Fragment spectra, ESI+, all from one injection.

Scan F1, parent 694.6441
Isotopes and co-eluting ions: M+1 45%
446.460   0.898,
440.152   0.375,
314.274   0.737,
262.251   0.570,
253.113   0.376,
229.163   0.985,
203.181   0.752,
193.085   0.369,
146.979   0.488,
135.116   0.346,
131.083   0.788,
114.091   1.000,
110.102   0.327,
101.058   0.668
Best ion formula, uncertain: C47H84NO2+. Some main peaks are unassigned, so the spectrum may be mixed. Eluted at 836 s. CE 53.

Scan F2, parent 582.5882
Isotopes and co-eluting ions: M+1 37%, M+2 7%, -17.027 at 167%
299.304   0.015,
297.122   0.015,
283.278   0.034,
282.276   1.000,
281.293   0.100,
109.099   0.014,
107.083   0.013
Best ion formula, uncertain: C36H76N3O2+. Confidence 0.51. Eluted at 829 s. CE 44.
Annotated peaks: 282.276: C18H36NO+; 281.293: C18H37N2+
Structure candidates for C36H72N2O2 [M+NH4]+, most likely first: N-[2-(hexadecanoylamino)ethyl]octadecanamide, CCCCCCCCCCCCCCCCCC(=O)NCCNC(=O)CCCCCCCCCCCCCCC (43%); none of these (57%)

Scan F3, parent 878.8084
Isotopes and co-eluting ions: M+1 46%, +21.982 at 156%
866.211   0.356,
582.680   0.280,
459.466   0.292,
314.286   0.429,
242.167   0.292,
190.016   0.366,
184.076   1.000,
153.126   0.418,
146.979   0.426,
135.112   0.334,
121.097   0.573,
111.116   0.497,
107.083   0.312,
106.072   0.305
Small ions: 153.126 C10H17O+, 111.116 C8H15+. Eluted at 837 s. CE 68.

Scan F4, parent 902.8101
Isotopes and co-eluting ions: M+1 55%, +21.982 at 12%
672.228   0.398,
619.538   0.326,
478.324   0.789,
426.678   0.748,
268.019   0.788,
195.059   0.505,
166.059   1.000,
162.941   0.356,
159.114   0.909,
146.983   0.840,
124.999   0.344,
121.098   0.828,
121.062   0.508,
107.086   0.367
The ion is C57H108NO6+. This scan alone may not settle the call. Some main peaks are unassigned, so the spectrum may be mixed. Eluted at 829 s. CE 70.

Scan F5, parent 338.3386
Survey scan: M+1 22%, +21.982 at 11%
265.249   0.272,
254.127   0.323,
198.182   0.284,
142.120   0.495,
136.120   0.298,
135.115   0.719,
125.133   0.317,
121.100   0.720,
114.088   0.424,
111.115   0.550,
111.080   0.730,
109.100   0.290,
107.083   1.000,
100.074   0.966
A weak lead: FA 22:1 amide, C22H43NO, [M+H]+. Confidence 0.66. Eluted at 836 s. CE 24.6.
Annotated peaks: 265.249: C18H33O+ (C4H11N lost); 142.120: C8H16NO+; 135.115: C10H15+; 121.100: C9H13+; 111.115: C8H15+; 111.080: C7H11O+; 109.100: C8H13+; 107.083: C8H11+; 100.074: C5H10NO+

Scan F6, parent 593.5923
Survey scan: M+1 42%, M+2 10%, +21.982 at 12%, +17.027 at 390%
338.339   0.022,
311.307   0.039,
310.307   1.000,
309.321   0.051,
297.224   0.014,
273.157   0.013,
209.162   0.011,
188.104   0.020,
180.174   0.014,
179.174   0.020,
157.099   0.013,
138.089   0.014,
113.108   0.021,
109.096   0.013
Tentatively CCCCCCCCCCCCCCCCCC(=O)NCCNC(=O)CCCCCCCCCCCCCCCCC or a related isomer (C38H76N2O2, [M+H]+). Confidence 0.52. Eluted at 834 s. CE 45.
Annotated peaks: 310.307: C20H40NO+; 309.321: C20H41N2+
Structure candidates for C38H76N2O2 [M+H]+, most likely first: CCCCCCCCCCCCCCCCCC(=O)NCCNC(=O)CCCCCCCCCCCCCCCCC (42%); none of these (58%)

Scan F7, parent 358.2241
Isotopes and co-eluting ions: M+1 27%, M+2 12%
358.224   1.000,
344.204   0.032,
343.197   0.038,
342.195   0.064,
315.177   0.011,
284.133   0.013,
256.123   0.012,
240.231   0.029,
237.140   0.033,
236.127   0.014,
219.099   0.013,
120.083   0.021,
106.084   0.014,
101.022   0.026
Best ion formula, uncertain: C24H28N3+. Eluted at 831 s. CE 26.

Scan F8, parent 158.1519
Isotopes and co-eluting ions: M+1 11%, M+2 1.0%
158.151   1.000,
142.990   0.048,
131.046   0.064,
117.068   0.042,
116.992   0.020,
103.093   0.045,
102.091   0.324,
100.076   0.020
Ion C9H20NO+, likely [M+H]+ of C9H19NO; structure open. This scan alone may not settle the call. Confidence 0.92. Eluted at 838 s. CE 10.
Annotated peaks: 158.151: C9H20NO+ (precursor); 102.091: C5H12NO+ (C4H8 lost)
Structure candidates for C9H19NO [M+H]+, most likely first: N-(2-methylpropyl)pentanamide, CCCCC(=O)NCC(C)C (5%); N,N-dibutylformamide, CCCCN(C=O)CCCC (3%); 3-methyl-N-(2-methylpropyl)butanamide, CC(C)CNC(=O)CC(C)C (3%); none of these (89%)

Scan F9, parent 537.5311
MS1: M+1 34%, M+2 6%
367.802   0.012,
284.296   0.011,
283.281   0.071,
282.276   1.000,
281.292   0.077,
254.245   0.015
Tentatively N-[2-(hexadecanoylamino)ethyl]hexadecanamide, CCCCCCCCCCCCCCCC(=O)NCCNC(=O)CCCCCCCCCCCCCCC or a related isomer (C34H68N2O2, [M+H]+). Confidence 0.66. Eluted at 847 s. CE 41.
Annotated peaks: 282.276: C18H36NO+; 281.292: C18H37N2+
Structure candidates for C34H68N2O2 [M+H]+, most likely first: N-[2-(hexadecanoylamino)ethyl]hexadecanamide, CCCCCCCCCCCCCCCC(=O)NCCNC(=O)CCCCCCCCCCCCCCC (66%); none of these (34%)

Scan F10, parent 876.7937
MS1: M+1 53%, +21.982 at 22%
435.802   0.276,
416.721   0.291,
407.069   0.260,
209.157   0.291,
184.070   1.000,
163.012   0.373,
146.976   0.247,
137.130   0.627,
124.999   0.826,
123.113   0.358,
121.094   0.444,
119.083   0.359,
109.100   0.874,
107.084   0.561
Small ions: 137.130 C10H17+, 119.083 C9H11+, 109.100 C8H13+, 107.084 C8H11+. Eluted at 841 s. CE 68.

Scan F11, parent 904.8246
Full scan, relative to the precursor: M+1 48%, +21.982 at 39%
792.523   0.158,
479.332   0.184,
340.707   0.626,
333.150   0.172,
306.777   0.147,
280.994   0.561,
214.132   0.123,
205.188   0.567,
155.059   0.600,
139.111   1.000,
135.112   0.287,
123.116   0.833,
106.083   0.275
Best ion formula, uncertain: C57H110NO6+. This scan alone may not settle the call. Eluted at 840 s. CE 70.

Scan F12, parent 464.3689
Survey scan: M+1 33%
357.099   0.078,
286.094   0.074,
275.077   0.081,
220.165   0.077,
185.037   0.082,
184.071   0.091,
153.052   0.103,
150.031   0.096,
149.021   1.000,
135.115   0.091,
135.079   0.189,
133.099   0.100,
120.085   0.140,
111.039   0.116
Best ion formula, uncertain: C28H50NO4+. Likely class: Benzene and substituted derivatives. Confidence 0.73. Eluted at 841 s. CE 35.
Annotated peaks: 153.052: C8H9O3+; 149.021: C8H5O3+; 135.115: C10H15+; 135.079: C9H11O+; 133.099: C10H13+
Structure candidates for C28H46O4 [M+NH4]+, most likely first: Didecyl phthalate, CCCCCCCCCCOC(=O)c1ccccc1C(=O)OCCCCCCCCCC (10%); none of these (90%)

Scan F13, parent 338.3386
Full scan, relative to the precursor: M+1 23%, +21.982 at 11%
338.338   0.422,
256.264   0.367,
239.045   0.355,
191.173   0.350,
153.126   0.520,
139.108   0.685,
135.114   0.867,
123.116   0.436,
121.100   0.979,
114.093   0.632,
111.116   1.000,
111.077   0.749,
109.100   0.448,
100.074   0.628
A weak lead: FA 22:1 amide, C22H43NO, [M+H]+. Some main peaks are unassigned, so the spectrum may be mixed. Eluted at 848 s. CE 24.6.

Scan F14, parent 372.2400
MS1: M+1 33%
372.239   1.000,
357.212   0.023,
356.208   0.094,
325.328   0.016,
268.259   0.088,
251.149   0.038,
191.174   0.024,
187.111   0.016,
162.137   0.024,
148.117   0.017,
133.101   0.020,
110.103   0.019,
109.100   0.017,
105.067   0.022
[M]+ of C25H30N3; best candidate, uncertain: Gentian violet cation, CN(C)c1ccc(C(=C2C=CC(=[N+](C)C)C=C2)c2ccc(N(C)C)cc2)cc1. Eluted at 845 s. CE 27.

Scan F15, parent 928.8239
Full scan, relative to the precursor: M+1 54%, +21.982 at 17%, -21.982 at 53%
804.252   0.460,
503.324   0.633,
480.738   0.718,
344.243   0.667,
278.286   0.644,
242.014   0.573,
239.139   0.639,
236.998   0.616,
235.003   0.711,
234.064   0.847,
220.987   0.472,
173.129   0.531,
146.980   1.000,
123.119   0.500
Best ion formula, uncertain: C59H110NO6+. This scan alone may not settle the call. Some main peaks are unassigned, so the spectrum may be mixed. Eluted at 841 s. CE 72.

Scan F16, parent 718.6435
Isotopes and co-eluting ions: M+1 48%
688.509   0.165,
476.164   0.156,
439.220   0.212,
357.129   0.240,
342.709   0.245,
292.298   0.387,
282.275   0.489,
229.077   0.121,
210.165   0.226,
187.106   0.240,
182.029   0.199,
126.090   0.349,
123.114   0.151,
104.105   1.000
Best ion formula, uncertain: C49H84NO2+. Confidence 0.53. Eluted at 844 s. CE 55.
Annotated peaks: 292.298: C20H38N+; 282.275: C18H36NO+

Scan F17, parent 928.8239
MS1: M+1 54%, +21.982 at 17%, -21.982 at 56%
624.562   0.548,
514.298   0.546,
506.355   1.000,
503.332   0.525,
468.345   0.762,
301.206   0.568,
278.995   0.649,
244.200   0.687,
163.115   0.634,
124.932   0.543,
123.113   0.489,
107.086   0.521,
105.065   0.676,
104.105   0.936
The ion is C59H110NO6+. Eluted at 827 s. CE 72.

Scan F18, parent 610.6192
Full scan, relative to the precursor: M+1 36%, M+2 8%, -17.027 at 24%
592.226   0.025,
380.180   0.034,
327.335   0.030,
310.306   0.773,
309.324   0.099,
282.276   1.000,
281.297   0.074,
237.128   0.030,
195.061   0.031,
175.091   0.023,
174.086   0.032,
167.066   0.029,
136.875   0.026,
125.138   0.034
Best ion formula, uncertain: C38H80N3O2+. Another ion of the same compound would help confirm this. Confidence 0.87. Eluted at 840 s. CE 46.
Annotated peaks: 310.306: C20H40NO+; 309.324: C20H41N2+; 282.276: C18H36NO+

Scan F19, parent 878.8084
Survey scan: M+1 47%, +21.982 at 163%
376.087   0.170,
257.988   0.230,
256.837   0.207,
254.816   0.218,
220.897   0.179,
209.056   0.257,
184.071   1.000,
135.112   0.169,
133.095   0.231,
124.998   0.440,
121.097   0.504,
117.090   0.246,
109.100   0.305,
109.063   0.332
Small ions: 133.095 C5H13N2O2+, 117.090 C6H13O2+, 109.100 C8H13+. Eluted at 827 s. CE 68.

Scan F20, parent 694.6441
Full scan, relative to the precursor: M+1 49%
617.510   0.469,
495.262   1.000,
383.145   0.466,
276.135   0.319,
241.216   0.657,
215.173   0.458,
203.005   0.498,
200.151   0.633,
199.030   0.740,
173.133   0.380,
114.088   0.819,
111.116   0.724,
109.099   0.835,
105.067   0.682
Best ion formula, uncertain: C47H84NO2+. This scan alone may not settle the call. Some main peaks are unassigned, so the spectrum may be mixed. Eluted at 848 s. CE 53.

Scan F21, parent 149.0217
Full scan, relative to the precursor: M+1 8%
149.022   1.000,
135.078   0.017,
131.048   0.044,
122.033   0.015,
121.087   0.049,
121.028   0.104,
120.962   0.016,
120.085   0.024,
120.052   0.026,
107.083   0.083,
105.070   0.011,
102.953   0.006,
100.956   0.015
The ion is C8H5O3+. Eluted at 846 s. CE 9.

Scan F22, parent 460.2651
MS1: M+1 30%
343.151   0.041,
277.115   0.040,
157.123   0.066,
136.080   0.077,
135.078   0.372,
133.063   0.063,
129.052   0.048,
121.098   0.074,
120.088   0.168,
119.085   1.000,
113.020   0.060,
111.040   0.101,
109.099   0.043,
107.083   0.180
Best ion formula, uncertain: C26H38NO6+. This scan alone may not settle the call. Confidence 0.87. Eluted at 830 s. CE 34.
Annotated peaks: 343.151: C20H23O5+; 135.078: C9H11O+; 133.063: C9H9O+; 129.052: C6H9O3+; 119.085: C9H11+; 109.099: C8H13+; 107.083: C8H11+

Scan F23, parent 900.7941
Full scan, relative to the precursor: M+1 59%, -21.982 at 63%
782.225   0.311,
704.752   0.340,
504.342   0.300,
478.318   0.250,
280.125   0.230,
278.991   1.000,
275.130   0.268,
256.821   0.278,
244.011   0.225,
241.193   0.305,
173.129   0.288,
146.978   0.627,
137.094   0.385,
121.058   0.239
The ion is C57H106NO6+. This scan alone may not settle the call. Eluted at 833 s. CE 69.6.

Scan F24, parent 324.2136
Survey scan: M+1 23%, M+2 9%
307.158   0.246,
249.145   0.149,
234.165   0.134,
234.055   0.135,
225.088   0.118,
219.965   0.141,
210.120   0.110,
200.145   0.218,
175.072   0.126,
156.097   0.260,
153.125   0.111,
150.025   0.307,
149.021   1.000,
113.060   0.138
Best ion formula, uncertain: C18H30NO4+. Some main peaks are unassigned, so the spectrum may be mixed. Eluted at 845 s. CE 23.

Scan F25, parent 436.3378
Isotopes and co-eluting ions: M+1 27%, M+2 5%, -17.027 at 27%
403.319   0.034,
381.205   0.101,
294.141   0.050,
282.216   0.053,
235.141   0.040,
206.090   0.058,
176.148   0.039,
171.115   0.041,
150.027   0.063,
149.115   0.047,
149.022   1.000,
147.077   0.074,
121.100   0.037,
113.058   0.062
Best ion formula, uncertain: C26H46NO4+. Confidence 0.60. Eluted at 840 s. CE 32.
Annotated peaks: 171.115: C13H15+; 149.115: C7H17O3+; 149.022: C8H5O3+; 113.058: C6H9O2+
Structure candidates for C26H42O4 [M+NH4]+, most likely first: Dinonyl phthalate, CCCCCCCCCOC(=O)c1ccccc1C(=O)OCCCCCCCCC (10%); Octyl decyl phthalate, CCCCCCCCCCOC(=O)c1ccccc1C(=O)OCCCCCCCC (4%); none of these (86%)

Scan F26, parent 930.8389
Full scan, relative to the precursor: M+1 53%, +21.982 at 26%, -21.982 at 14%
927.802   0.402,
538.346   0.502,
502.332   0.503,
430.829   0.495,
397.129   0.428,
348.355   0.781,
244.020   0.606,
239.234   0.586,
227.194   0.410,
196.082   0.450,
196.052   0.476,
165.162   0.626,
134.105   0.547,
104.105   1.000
Best ion formula, uncertain: C59H112NO6+. Eluted at 833 s. CE 72.

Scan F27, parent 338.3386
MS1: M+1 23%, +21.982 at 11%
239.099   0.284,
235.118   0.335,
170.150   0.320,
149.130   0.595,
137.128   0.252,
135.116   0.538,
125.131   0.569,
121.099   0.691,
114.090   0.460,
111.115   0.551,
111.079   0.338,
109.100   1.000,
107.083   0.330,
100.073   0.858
Best ion formula, uncertain: C22H44NO+. Eluted at 826 s. CE 24.6.

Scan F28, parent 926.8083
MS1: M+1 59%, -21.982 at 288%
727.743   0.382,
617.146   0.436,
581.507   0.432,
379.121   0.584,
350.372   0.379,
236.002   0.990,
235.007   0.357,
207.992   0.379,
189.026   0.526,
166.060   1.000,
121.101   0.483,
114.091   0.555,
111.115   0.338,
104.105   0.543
Best ion formula, uncertain: C59H108NO6+. Eluted at 826 s. CE 72.

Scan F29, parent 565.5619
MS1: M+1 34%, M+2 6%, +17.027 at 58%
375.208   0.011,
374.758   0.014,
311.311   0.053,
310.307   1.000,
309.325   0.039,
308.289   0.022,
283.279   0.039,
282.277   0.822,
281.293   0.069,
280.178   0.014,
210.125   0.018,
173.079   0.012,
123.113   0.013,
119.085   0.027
Likely N-[2-(hexadecanoylamino)ethyl]octadecanamide, CCCCCCCCCCCCCCCCCC(=O)NCCNC(=O)CCCCCCCCCCCCCCC or a close isomer (C36H72N2O2, [M+H]+). Confidence 0.72. Eluted at 836 s. CE 43.
Annotated peaks: 310.307: C20H40NO+; 282.277: C18H36NO+; 281.293: C18H37N2+
Structure candidates for C36H72N2O2 [M+H]+, most likely first: N-[2-(hexadecanoylamino)ethyl]octadecanamide, CCCCCCCCCCCCCCCCCC(=O)NCCNC(=O)CCCCCCCCCCCCCCC (72%); none of these (28%)

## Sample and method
Species: Homo sapiens
MS platform: Agilent 6550 QTOF
Sample metadata: material: follicular fluid; method: RPLC positive mode; sample source: Follicular fluid; fertility status: Control
Dataset: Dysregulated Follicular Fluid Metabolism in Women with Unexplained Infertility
